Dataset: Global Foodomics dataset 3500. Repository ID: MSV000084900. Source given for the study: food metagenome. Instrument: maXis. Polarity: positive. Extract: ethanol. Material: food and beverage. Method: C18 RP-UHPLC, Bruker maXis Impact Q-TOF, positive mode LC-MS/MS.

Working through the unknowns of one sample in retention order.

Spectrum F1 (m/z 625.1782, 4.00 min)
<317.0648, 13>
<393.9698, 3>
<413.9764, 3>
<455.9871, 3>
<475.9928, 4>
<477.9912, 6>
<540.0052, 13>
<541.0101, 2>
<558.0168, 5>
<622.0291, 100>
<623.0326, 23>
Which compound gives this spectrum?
Composition C28H33O16+; not identified further. Much of the strong signal is not assigned to this ion.

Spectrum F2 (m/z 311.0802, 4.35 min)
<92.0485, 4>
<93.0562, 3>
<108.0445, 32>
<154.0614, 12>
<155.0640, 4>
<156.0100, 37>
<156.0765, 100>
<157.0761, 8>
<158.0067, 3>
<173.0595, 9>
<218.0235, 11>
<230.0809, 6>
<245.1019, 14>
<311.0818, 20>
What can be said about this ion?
[M+H]+ of C12H14N4O4S, probably Sulfadimethoxine, COc1cc(NS(=O)(=O)c2ccc(N)cc2)nc(OC)n1. Likely class: Benzene and substituted derivatives.
Candidates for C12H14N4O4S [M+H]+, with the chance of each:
Sulfadimethoxine, COc1cc(NS(=O)(=O)c2ccc(N)cc2)nc(OC)n1, p=79%
sulphamoprine, COc1cc(OC)nc(NS(=O)(=O)c2ccc(N)cc2)n1, p=9%
Sulfadoxine, COc1ncnc(NS(=O)(=O)c2ccc(N)cc2)c1OC, p=5%
not listed, p=7%
Annotated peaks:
108.0445 C6H6NO+
154.0614 C6H8N3O2+ (*Nc1cc(OC)nc(OC)n1)
156.0100 C4H4N4OS+•
156.0765 C6H10N3O2+ (*Nc1cc(OC)nc(OC)n1)
157.0761 C10H9N2+ (loss of C2H6N2O4S)
218.0235 C6H8N3O4S+ (*S(=O)(=O)Nc1cc(OC)nc(OC)n1)
245.1019 C12H13N4O2+ (loss of H2O2S)
311.0818 precursor

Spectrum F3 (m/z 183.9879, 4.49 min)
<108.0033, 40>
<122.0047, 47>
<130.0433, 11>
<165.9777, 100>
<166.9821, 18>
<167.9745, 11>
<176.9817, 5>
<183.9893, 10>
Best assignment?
Tentative composition C7H6NOS2+. The call may need more than this one scan.
Candidates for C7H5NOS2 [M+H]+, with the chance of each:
2-hydroxysulfanyl-1,3-benzothiazole, OSc1nc2ccccc2s1, p=37%
not listed, p=63%
Annotated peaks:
108.0033 C6H4S+•
165.9777 C7H4NS2+ (loss of H2O)
183.9893 precursor

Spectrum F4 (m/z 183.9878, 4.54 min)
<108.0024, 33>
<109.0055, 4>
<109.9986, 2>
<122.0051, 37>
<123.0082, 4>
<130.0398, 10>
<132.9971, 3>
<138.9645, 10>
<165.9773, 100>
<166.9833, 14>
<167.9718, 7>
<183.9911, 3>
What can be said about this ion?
Tentatively 2-hydroxysulfanyl-1,3-benzothiazole, OSc1nc2ccccc2s1 (C7H5NOS2, [M+H]+).
Candidates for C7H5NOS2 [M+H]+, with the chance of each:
2-hydroxysulfanyl-1,3-benzothiazole, OSc1nc2ccccc2s1, p=60%
not listed, p=40%
Annotated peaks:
108.0024 C6H4S+•
122.0051 C6H4NS+ (loss of CH2OS)
165.9773 C7H4NS2+ (loss of H2O)

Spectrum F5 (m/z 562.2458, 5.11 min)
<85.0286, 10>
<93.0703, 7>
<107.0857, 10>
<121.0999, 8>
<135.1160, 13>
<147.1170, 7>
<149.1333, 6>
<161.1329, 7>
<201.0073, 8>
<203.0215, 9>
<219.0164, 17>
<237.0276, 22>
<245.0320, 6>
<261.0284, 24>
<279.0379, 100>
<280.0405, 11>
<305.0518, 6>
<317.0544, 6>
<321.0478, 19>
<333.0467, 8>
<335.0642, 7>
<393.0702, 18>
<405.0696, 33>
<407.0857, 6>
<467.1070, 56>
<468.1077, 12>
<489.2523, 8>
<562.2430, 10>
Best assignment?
Small ions: 161.1329 C12H17+, 149.1333 C11H17+, 147.1170 C11H15+, 135.1160 C10H15+, 107.0857 C8H11+, 93.0703 C7H9+, 85.0286 C4H5O2+. No formula scored well. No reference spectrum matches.

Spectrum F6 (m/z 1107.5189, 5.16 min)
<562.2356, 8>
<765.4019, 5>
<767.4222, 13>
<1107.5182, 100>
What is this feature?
[M+Na]+ of C50H84O25; probably Capsianoside ii, C=CC(C)(CCC=C(C)CCC=C(C)CCC=C(C)COC1OC(C)C(O)C(OC2OC(COC3OC(C)C(O)C(O)C3O)C(O)C(O)C2O)C1O)OC1OC(CO)C(O)C(O)C1OC1OC(CO)C(O)C(O)C1O or a near isomer. A better scan would help confirm this.
Candidates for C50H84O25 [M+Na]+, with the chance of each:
Capsianoside ii, C=CC(C)(CCC=C(C)CCC=C(C)CCC=C(C)COC1OC(C)C(O)C(OC2OC(COC3OC(C)C(O)C(O)C3O)C(O)C(O)C2O)C1O)OC1OC(CO)C(O)C(O)C1OC1OC(CO)C(O)C(O)C1O, p=10%
not listed, p=90%

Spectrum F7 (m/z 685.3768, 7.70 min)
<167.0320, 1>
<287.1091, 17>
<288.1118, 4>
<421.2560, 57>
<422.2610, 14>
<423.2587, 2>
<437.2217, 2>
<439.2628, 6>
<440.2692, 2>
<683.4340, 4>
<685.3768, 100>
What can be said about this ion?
Tentative composition C33H58NaO13+.
Annotated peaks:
287.1091 C11H20NaO7+
685.3768 precursor

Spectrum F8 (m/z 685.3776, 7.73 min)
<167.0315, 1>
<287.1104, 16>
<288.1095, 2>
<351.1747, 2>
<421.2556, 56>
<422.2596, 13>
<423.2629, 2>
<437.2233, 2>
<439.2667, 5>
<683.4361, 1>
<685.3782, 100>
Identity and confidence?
Tentative composition C33H58NaO13+.
Annotated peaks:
287.1104 C11H20NaO7+
351.1747 C26H23O+
421.2556 C22H38NaO6+
685.3782 precursor

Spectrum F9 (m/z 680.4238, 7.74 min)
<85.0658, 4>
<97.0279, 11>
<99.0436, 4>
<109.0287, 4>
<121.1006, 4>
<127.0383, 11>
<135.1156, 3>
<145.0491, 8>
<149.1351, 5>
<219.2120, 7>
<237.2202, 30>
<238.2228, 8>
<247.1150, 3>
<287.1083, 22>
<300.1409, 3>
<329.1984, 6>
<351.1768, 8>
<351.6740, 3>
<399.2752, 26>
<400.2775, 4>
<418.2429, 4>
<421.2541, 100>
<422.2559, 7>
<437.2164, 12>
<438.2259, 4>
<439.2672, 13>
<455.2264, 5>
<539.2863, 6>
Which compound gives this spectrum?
Tentative composition C33H62NO13+. This ion alone may not settle the call.

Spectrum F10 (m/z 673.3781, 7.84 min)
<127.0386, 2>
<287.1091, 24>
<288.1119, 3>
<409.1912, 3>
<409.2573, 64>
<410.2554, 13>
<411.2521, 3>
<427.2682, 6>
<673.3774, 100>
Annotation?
Ion C32H58NaO13+, likely [M+Na]+ of C32H58O13; structure open.
Annotated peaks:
287.1091 C11H20NaO7+
673.3774 precursor

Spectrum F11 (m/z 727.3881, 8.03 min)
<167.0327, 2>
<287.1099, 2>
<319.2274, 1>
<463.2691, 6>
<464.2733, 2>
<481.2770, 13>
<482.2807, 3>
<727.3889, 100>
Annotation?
No formula scored well. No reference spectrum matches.

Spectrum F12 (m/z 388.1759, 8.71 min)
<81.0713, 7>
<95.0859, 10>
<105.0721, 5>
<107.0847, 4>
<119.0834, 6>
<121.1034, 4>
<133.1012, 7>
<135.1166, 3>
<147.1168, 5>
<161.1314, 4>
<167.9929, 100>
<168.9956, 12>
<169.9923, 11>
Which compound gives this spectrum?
Small ions: 147.1168 C11H15+, 133.1012 C10H13+, 95.0859 C7H11+. No formula scored well. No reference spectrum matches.

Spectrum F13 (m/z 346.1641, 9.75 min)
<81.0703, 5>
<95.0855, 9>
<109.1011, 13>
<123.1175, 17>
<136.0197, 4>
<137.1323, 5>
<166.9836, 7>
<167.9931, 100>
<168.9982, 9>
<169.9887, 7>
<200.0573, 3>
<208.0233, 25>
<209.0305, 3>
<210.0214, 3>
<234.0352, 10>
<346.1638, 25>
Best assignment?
Tentative composition C19H24NO5+. The call may need more than this one scan.
Annotated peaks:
81.0703 C6H9+
95.0855 C7H11+
109.1011 C8H13+
123.1175 C9H15+
137.1323 C10H17+
208.0233 C9H6NO5+ (loss of C10H18)
346.1638 precursor

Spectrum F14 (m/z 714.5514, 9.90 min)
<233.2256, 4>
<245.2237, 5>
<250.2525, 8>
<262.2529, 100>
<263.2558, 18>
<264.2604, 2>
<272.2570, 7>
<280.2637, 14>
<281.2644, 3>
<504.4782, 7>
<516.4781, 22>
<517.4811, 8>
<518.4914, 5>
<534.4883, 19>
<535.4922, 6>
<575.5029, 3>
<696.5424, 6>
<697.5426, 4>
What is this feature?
Tentatively the lipid HexCer 34:2;O3 (C40H75NO9, [M+H]+).
Annotated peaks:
233.2256 C17H29+
250.2525 C17H32N+
262.2529 C18H32N+
272.2570 C16H34NO2+
280.2637 C18H34NO+
504.4782 C33H62NO2+
516.4781 C34H62NO2+ (loss of C6H14O7)
518.4914 C34H64NO2+ (loss of C6H12O7)
534.4883 C34H64NO3+ (loss of C6H12O6)
696.5424 C40H74NO8+ (loss of H2O)

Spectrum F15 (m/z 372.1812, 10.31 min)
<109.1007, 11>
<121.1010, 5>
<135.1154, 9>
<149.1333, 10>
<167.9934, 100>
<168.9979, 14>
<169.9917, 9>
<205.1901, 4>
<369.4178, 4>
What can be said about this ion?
Small ions: 149.1333 C11H17+, 109.1007 C8H13+. No formula scored well. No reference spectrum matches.
